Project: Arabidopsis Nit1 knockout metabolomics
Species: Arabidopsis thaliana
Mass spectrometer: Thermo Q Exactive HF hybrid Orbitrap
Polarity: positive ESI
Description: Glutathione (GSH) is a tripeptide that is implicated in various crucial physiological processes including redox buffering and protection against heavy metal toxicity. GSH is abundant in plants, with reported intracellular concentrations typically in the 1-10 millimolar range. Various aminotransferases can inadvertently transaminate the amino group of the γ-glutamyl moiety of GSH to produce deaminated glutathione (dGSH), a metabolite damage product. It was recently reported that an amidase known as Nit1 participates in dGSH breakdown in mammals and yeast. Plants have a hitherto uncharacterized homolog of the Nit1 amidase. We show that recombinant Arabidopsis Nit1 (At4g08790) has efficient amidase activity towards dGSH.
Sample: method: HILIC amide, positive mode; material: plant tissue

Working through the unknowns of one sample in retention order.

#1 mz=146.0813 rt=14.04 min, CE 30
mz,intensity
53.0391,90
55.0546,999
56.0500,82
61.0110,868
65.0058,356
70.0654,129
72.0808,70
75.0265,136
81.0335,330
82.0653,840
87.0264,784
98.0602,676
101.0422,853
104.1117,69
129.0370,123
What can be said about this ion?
Precursor loses CH2O2 + H2O to 82.0653. Peaks explained: 98.0602 C5H8NO+, 82.0653 C5H8N+, 81.0335 C5H5O+, 55.0546 C4H7+. Tentatively N-Isobutyrylglycine, CC(C)C(=O)NCC(=O)O or a related isomer (C6H11NO3, [M+H]+). The spectrum may be mixed.

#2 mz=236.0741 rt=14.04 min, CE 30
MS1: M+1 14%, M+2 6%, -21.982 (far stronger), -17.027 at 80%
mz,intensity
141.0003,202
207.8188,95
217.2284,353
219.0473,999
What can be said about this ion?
Precursor loses NH3 to 219.0473. Assigned ions: 219.0473 C12H11O2S+, 141.0003 C6H5O2S+. Best ion formula, uncertain: C12H14NO2S+. Estimated probability 0.88.

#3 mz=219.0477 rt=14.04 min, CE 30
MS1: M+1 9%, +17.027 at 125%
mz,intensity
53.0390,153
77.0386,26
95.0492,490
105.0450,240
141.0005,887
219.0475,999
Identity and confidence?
Precursor loses C6H6 to 141.0005. Peaks explained: 141.0005 C6H5O2S+, 95.0492 C6H7O+, 53.0390 C4H5+. Likely Diphenylsulfone, O=S(=O)(c1ccccc1)c1ccccc1 (C12H10O2S, [M+H]+). Likely class: Benzene and substituted derivatives. Estimated probability 0.90.
Chance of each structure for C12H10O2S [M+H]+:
  Diphenylsulfone, O=S(=O)(c1ccccc1)c1ccccc1, p=0.90
  none of these, p=0.10

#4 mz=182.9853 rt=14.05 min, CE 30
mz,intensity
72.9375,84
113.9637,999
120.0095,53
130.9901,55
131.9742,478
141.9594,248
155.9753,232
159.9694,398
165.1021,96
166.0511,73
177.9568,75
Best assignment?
Likely inorganic or metal-containing ion. Estimated probability 0.80.

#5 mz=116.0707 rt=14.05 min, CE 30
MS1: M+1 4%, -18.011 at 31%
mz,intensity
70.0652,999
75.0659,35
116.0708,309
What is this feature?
Precursor loses CH2O2 to 70.0652. C5H10NO2+; most likely C5H9NO2 as [M+H]+. No structure assigned. This scan alone may not settle the call. Estimated probability 0.73.
Chance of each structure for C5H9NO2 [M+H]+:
  Proline, O=C(O)C1CCCN1, p=0.32
  none of these, p=0.68

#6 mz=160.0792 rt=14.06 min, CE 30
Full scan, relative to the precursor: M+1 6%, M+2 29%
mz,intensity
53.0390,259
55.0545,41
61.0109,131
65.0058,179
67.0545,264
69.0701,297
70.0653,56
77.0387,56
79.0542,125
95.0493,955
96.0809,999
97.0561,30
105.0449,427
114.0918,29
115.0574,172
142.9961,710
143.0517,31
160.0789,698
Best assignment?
Precursor loses CH3NO to 115.0574. Fragments: 96.0809 C6H10N+, 95.0493 C6H7O+, 69.0701 C5H9+. Tentatively 6-methylsulfinylhexanenitrile, C[S+]([O-])CCCCCC#N (C7H13NOS, [M+H]+). Estimated probability 0.52.
Chance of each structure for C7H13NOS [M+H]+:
  6-methylsulfinylhexanenitrile, C[S+]([O-])CCCCCC#N, p=0.52
  6-(methylthio)hexanenitrile oxide, CSCCCCCC#[N+][O-], p=0.07
  none of these, p=0.41

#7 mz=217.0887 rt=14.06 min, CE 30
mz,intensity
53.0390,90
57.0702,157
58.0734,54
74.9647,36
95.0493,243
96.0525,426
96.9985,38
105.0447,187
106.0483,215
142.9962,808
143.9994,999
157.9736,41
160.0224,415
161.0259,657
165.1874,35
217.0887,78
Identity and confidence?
Probably not a sample metabolite as such: magnesium adduct ion, MgC4H16N3O4Na+. Estimated probability 0.55.

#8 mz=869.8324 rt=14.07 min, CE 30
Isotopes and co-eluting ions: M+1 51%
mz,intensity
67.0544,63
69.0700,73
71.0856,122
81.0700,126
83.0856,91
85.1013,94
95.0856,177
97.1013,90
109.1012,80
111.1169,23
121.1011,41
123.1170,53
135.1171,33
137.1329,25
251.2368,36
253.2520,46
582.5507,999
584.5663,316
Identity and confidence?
Low-mass fragments fit 95.0856 C7H11+, 81.0700 C6H9+, 71.0856 C5H11+.

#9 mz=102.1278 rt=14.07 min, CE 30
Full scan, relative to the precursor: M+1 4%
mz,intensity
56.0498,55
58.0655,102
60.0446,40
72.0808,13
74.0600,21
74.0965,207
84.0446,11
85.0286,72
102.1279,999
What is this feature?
Precursor loses C2H4 to 74.0965. Fragment formulas: 74.0965 C4H12N+, 72.0808 C4H10N+, 58.0655 C3H8N+. Tentatively Triethylamine, CCN(CC)CC (C6H15N, [M+H]+). Likely class: Organonitrogen compounds. Estimated probability 0.70.
Chance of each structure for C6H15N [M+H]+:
  Triethylamine, CCN(CC)CC, p=0.70
  hexylamine, CCCCCCN, p=0.05
  none of these, p=0.25

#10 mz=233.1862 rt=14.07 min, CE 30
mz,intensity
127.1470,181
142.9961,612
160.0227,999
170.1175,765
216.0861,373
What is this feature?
Best ion formula, uncertain: C11H25N2O3+. Some main peaks are unassigned, so the spectrum may be mixed. The spectrum may be mixed.

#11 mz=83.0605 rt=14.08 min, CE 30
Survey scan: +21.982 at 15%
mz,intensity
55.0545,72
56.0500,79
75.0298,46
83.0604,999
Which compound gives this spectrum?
Precursor loses HCN to 56.0500. C4H7N2+; most likely C4H6N2 as [M+H]+. No structure assigned.

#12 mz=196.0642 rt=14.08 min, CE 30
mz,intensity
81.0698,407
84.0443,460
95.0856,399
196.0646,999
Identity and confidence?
Likely MES, O=S(=O)(O)CCN1CCOCC1 (C6H13NO4S, [M+H]+). This scan alone may not settle the call. Estimated probability 0.88. The spectrum may be mixed.
Chance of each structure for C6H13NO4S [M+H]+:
  MES, O=S(=O)(O)CCN1CCOCC1, p=0.88
  none of these, p=0.12

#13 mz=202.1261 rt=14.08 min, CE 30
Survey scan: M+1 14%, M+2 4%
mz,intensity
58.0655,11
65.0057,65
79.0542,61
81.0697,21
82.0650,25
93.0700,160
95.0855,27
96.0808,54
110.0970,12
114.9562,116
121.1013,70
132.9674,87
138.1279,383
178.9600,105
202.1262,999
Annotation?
Assigned ions: 138.1279 C9H16N+, 121.1013 C9H13+, 93.0700 C7H9+, 65.0057 CH5OS+. Likely 9-methanesulfinylnonanenitrile, C[S+]([O-])CCCCCCCCC#N (C10H19NOS, [M+H]+). Estimated probability 0.78.
Chance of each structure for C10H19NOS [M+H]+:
  9-methanesulfinylnonanenitrile, C[S+]([O-])CCCCCCCCC#N, p=0.78
  none of these, p=0.22

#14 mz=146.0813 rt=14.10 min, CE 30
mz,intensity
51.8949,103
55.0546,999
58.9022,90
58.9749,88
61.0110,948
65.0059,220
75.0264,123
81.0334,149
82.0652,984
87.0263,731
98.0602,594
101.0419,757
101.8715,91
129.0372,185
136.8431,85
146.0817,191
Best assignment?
Precursor loses CH2O2 + H2O to 82.0652. Assigned ions: 82.0652 C5H8N+, 55.0546 C4H7+. Tentatively N-Isobutyrylglycine, CC(C)C(=O)NCC(=O)O or a related isomer (C6H11NO3, [M+H]+). The spectrum may be mixed.

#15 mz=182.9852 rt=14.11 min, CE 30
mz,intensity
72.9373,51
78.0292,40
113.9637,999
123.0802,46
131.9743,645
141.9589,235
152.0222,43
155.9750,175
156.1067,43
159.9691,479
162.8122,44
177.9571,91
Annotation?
Likely inorganic or metal-containing ion. Estimated probability 0.80.

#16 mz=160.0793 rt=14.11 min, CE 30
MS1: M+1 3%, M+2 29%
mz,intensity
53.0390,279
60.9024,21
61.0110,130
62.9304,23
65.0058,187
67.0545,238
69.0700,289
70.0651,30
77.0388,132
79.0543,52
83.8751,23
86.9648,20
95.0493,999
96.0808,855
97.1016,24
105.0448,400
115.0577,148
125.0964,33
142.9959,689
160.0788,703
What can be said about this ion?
Precursor loses CH3NO to 115.0577. Peaks explained: 96.0808 C6H10N+, 95.0493 C6H7O+, 69.0700 C5H9+, 67.0545 C5H7+, 65.0058 CH5OS+, 53.0390 C4H5+. Tentatively 6-methylsulfinylhexanenitrile, C[S+]([O-])CCCCCC#N (C7H13NOS, [M+H]+). Estimated probability 0.52.
Chance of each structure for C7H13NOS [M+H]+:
  6-methylsulfinylhexanenitrile, C[S+]([O-])CCCCCC#N, p=0.52
  6-(methylthio)hexanenitrile oxide, CSCCCCCC#[N+][O-], p=0.07
  none of these, p=0.41

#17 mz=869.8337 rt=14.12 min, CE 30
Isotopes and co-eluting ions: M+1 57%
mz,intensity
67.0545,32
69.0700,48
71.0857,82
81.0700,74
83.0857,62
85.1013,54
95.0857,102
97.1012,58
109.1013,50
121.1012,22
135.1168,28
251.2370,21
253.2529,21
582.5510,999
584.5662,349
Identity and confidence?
Low-mass fragments fit 95.0857 C7H11+, 81.0700 C6H9+, 71.0857 C5H11+.

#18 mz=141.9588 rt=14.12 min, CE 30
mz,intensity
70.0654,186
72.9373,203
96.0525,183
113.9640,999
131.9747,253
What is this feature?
Likely inorganic or metal-containing ion. Estimated probability 0.65. The spectrum may be mixed.

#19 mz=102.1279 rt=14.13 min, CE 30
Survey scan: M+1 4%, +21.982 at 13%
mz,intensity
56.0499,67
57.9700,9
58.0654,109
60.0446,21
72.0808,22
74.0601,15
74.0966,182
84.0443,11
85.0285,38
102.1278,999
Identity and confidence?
Precursor loses C2H4 to 74.0966. Assigned ions: 74.0966 C4H12N+, 72.0808 C4H10N+, 58.0654 C3H8N+. Tentatively Triethylamine, CCN(CC)CC (C6H15N, [M+H]+). Likely class: Organonitrogen compounds. Estimated probability 0.69.
Chance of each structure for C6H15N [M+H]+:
  Triethylamine, CCN(CC)CC, p=0.69
  hexylamine, CCCCCCN, p=0.05
  none of these, p=0.26

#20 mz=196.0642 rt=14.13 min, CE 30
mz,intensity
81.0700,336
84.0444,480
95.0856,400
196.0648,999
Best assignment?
Likely MES, O=S(=O)(O)CCN1CCOCC1 (C6H13NO4S, [M+H]+). This scan alone may not settle the call. Estimated probability 0.88. The spectrum may be mixed.
Chance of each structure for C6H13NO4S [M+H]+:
  MES, O=S(=O)(O)CCN1CCOCC1, p=0.88
  none of these, p=0.12

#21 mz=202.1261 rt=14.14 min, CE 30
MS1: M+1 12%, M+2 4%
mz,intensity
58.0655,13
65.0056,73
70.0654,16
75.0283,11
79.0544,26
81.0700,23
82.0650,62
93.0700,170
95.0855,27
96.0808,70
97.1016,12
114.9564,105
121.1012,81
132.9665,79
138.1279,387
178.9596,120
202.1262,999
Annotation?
Peaks explained: 138.1279 C9H16N+, 121.1012 C9H13+, 93.0700 C7H9+. Likely 9-methanesulfinylnonanenitrile, C[S+]([O-])CCCCCCCCC#N (C10H19NOS, [M+H]+). Likely class: Sulfoxides. Estimated probability 0.78.
Chance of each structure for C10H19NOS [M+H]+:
  9-methanesulfinylnonanenitrile, C[S+]([O-])CCCCCCCCC#N, p=0.78
  none of these, p=0.22

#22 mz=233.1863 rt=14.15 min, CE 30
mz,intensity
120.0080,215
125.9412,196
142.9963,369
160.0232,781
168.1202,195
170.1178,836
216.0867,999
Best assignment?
Best ion formula, uncertain: C11H25N2O3+. Some main peaks are unassigned, so the spectrum may be mixed.
